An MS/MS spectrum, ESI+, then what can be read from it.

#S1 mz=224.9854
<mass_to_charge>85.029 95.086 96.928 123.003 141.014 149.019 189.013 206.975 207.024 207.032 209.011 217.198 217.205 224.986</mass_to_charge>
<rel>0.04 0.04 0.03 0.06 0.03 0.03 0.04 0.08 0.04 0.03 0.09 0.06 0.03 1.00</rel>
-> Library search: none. Formula: undetermined. Losses from the precursor: H2O to 206.975. Retention 1.8 min.

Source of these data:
Organism or sample type: Arabidopsis thaliana
MS platform: Q Exactive
Treatment: wounding
Genotype: wild type (Col)
Material: leaves
Setting: ambient light
Extract: methanol-water (1:1)
Time: 0 h after wounding
Method: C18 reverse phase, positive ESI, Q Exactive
Dataset: Athaliana WT mutant 0-6h positive mode
MassIVE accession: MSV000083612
